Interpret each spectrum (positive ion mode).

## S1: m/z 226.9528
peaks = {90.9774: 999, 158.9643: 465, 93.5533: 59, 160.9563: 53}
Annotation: Probably not a sample metabolite as such: salt cluster ion, C3HO4F3Na3+. A better scan would help confirm this. RT 14.5 min.

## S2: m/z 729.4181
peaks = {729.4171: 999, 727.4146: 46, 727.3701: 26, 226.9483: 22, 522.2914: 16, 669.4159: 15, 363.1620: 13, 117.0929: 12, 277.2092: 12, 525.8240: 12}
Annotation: Ion formula probably C39H62NaO11+. A better scan would help confirm this. RT 14.5 min.

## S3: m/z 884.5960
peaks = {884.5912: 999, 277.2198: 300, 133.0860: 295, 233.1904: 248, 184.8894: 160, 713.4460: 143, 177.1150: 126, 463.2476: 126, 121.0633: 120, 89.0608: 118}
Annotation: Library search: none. No confident formula. By mass alone: 89.0608 C4H9O2+. RT 14.5 min.

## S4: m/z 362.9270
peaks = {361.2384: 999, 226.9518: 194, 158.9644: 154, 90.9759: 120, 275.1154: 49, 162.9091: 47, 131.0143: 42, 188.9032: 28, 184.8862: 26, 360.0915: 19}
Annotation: Reads as inorganic or metal-containing ion. A better scan would help confirm this. RT 14.5 min.

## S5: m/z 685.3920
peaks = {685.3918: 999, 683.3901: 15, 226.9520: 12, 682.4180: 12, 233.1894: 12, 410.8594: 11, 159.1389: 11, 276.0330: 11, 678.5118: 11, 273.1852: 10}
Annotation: The ion is C34H62KO11+. Another ion of the same compound would help confirm this. RT 14.6 min.

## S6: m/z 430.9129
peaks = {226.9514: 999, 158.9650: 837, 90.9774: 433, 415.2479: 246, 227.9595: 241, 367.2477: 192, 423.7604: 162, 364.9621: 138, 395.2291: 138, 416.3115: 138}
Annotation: Reads as inorganic or metal-containing ion. A better scan would help confirm this. RT 14.6 min.

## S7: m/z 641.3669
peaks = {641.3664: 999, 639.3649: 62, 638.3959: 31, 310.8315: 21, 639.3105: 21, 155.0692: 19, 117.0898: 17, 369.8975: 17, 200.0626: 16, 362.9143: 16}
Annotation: Ion formula probably C32H58KO10+. Another ion of the same compound would help confirm this. RT 14.6 min.

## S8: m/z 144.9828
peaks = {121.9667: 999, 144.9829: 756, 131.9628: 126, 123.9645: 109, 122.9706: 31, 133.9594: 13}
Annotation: Reads as inorganic or metal-containing ion. A better scan would help confirm this. RT 14.6 min.

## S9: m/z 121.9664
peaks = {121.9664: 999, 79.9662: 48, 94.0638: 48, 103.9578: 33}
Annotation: Reads as inorganic or metal-containing ion. A better scan would help confirm this. RT 14.6 min.

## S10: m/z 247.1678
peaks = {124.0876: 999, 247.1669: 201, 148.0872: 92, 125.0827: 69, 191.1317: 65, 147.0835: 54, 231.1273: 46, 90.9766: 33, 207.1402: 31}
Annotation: Ion formula probably C12H19N6+. RT 14.6 min.
Peaks: m/z 247.1669 C12H19N6+ (precursor); m/z 148.0872 C8H10N3+ (C4H9N3 lost); m/z 125.0827 C5H9N4+; m/z 124.0876 C6H10N3+

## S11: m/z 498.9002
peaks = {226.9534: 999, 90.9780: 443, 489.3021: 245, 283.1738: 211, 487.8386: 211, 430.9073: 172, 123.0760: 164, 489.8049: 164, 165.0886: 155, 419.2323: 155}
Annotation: Reads as inorganic or metal-containing ion. A better scan would help confirm this. RT 14.6 min.

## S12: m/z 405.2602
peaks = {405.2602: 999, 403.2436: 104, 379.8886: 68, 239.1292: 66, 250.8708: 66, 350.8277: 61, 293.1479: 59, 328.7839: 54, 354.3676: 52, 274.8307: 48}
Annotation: The ion is C22H38NaO5+. Another ion of the same compound would help confirm this. RT 14.7 min.

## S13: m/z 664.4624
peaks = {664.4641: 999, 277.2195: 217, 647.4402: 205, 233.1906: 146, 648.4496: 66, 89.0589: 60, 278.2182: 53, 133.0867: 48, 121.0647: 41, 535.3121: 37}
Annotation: Ion formula probably C34H66NO11+. RT 14.7 min.
Peaks: m/z 664.4641 C34H66NO11+ (precursor); m/z 647.4402 C34H63O11+ (NH3 lost); m/z 535.3121 C26H47O11+; m/z 233.1906 C16H25O+; m/z 133.0867 C6H13O3+; m/z 121.0647 C8H9O+; m/z 89.0589 C4H9O2+
Ranked candidates for C34H62O11 [M+NH4]+: CC(C)(C)c1ccc(OCCOCCOCCOCCOCCOCCOCCOCCOCCOCCO)c(C(C)(C)C)c1: 0.21; CCCCCCCCc1ccc(OCCOCCOCCOCCOCCOCCOCCOCCOCCOCCO)cc1: 0.11; something else: 0.68

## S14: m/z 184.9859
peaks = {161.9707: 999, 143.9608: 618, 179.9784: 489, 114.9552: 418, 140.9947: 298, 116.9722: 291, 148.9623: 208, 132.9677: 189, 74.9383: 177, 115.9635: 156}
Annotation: Reads as inorganic or metal-containing ion. A better scan would help confirm this. RT 14.7 min.

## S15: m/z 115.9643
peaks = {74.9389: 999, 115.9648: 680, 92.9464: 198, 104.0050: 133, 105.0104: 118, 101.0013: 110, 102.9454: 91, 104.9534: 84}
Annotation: Reads as inorganic or metal-containing ion. A better scan would help confirm this. RT 14.7 min.

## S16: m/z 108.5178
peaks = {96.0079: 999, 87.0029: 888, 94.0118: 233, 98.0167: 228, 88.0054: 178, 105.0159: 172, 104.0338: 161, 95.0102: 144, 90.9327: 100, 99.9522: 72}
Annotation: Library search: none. No confident formula. RT 14.7 min.

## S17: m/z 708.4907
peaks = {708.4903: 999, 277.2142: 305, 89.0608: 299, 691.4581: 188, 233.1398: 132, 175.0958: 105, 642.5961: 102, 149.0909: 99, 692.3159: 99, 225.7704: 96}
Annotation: The ion is C36H70NO12+. A better scan would help confirm this. RT 14.7 min.

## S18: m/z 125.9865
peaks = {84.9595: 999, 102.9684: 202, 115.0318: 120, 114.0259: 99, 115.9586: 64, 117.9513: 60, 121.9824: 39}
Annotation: Probably not a sample metabolite as such: calcium adduct ion, CaC3H4NO2+. RT 14.8 min.

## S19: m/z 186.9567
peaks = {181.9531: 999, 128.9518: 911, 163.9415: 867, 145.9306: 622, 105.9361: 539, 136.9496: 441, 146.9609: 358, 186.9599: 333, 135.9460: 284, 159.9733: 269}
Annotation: Reads as inorganic or metal-containing ion. RT 14.8 min.

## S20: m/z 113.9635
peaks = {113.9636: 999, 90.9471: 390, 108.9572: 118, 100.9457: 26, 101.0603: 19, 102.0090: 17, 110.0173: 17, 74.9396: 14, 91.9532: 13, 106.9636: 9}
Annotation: Reads as inorganic or metal-containing ion. RT 14.9 min.

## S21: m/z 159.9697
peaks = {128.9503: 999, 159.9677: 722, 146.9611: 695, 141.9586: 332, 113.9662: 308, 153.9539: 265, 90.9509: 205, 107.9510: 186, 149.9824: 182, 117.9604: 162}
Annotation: Reads as inorganic or metal-containing ion. RT 14.9 min.

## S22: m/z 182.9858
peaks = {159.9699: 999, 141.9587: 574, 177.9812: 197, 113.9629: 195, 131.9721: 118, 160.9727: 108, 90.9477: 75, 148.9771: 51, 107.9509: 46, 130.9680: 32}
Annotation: Reads as inorganic or metal-containing ion. RT 14.9 min.

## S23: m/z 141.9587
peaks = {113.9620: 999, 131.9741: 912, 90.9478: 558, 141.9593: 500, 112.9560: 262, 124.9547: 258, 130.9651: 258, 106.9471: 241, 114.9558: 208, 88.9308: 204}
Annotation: Reads as inorganic or metal-containing ion. A better scan would help confirm this. RT 14.9 min.

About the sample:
Source: Citrus sinensis
Acquired on: maXis 4G
Study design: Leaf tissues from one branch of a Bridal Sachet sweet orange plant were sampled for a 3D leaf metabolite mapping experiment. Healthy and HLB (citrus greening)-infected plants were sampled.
Material: leaf
Extract: ethanol (100%)
Title: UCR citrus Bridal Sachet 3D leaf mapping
